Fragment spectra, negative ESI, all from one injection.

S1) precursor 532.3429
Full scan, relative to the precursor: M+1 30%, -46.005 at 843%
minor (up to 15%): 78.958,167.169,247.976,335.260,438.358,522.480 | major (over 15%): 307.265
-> Candidate ion formulas, none certain: C27H51NO7P- (score 0.36, explains 68%). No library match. It comes off at 3.6 min.

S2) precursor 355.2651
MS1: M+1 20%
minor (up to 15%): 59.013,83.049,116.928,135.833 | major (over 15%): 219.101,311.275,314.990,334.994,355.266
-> Ion formula probably C24H35O2-. It comes off at 5.3 min.

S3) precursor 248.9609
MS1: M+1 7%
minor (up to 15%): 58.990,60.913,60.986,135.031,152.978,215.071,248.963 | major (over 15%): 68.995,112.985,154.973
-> Likely inorganic or metal-containing ion. It comes off at 1.2 min.

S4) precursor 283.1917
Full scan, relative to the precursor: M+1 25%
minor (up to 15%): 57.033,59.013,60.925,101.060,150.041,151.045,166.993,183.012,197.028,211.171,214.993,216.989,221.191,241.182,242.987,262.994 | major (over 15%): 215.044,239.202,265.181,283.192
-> Ion C16H27O4-, likely [M-H]- of C16H28O4; structure open. It comes off at 1.6 min.

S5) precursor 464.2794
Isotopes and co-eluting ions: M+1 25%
minor (up to 15%): 56.047,78.958,214.047,294.221,464.277 [precursor] | major (over 15%): 267.234 [C17H31O2-]
-> Likely the lipid LPE 17:1 (C22H44NO7P, [M-H]-). It comes off at 2.9 min.

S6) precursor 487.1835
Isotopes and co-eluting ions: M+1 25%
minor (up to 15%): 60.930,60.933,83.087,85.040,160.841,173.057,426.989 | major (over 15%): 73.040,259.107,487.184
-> Fragments with one fitting formula: 173.057 C6H9N2O4-, 83.087 C6H11-. Formula: undetermined. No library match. It comes off at 6.7 min.

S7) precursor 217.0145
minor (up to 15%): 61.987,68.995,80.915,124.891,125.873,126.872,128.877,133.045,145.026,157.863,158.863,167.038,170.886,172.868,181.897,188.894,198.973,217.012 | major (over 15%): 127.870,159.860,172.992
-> Likely inorganic or metal-containing ion. The spectrum may be mixed. It comes off at 0.5 min.

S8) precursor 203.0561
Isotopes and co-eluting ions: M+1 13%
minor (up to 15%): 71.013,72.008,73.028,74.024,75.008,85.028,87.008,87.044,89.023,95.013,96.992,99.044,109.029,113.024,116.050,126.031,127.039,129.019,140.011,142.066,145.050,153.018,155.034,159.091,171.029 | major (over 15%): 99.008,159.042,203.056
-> Ion formula probably C8H11O6-. It comes off at 1.3 min.

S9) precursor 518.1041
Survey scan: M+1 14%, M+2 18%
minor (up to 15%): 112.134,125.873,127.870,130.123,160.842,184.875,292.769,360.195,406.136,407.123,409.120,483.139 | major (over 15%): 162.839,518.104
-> Likely inorganic or metal-containing ion. It comes off at 5.2 min.

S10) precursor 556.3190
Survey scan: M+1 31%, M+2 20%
minor (up to 15%): 59.910,168.042,242.079,301.701,385.820,506.327 | major (over 15%): 281.249 [C18H33O2-],331.265
-> A weak lead: LPC 18:1, C26H52NO7P, [M+Cl]-. It comes off at 3.2 min.

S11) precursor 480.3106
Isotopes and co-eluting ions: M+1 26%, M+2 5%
minor (up to 15%): 78.958,168.042,224.070,242.080,480.310 [precursor] | major (over 15%): 255.233 [C16H31O2-]
-> Ion C23H47NO7P-, likely [M-H]- of C23H48NO7P; structure open. Likely class: Glycerophospholipids. It comes off at 3.0 min.
Structure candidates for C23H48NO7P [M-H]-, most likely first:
- CCCCCCCCCCCCCCCC(=O)OCC(O)COP(=O)(O)OCCN(C)C (30%)
- something else (70%)

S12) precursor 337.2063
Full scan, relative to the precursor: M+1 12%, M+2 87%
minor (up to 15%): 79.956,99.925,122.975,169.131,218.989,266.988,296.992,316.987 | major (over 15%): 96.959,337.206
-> Composition C16H33O5S-; not identified further. It comes off at 6.0 min.

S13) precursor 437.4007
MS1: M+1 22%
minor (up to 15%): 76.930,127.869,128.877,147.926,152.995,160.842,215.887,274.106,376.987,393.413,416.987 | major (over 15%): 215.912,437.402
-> Ion formula probably C28H53O3-. It comes off at 6.3 min.

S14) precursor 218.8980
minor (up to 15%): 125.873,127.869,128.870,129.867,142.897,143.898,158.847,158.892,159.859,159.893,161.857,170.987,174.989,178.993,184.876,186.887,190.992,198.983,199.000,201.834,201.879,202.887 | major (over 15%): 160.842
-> Likely inorganic or metal-containing ion. It comes off at 6.0 min.

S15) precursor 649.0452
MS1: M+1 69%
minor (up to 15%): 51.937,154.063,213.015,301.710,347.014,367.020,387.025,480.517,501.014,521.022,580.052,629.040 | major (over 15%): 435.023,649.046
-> Precursor loses HF to 629.040. Fragments with one fitting formula: 154.063 C6H8N3O2-. Formula: undetermined. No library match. It comes off at 1.8 min.

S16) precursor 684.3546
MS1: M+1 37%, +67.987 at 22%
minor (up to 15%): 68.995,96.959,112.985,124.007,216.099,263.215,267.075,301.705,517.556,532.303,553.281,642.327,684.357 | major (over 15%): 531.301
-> Formula: undetermined. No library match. It comes off at 1.2 min.

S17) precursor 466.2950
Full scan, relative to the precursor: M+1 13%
minor (up to 15%): 78.958,114.976,162.838,190.926,233.243,267.946,429.999 | major (over 15%): 164.836,269.249 [C17H33O2-]
-> Likely the lipid LPE 17:0 (C22H46NO7P, [M-H]-). It comes off at 3.6 min.

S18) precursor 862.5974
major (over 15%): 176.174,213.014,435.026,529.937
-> Ion formula probably C49H85NO9P-. The spectrum may be mixed. It comes off at 6.9 min.

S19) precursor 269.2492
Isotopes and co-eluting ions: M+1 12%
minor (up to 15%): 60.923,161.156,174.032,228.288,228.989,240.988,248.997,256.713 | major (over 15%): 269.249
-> Ion C17H33O2-, likely [M-H]- of C17H34O2; structure open. It comes off at 3.5 min.

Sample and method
Organism or sample type: Danio rerio
Mass spectrometer: Thermo Q Exactive HF-X Orbitrap
Genotype: tango2 mutant
Method: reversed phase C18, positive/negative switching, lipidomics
Material: muscle
Time: 4 weeks
Sample: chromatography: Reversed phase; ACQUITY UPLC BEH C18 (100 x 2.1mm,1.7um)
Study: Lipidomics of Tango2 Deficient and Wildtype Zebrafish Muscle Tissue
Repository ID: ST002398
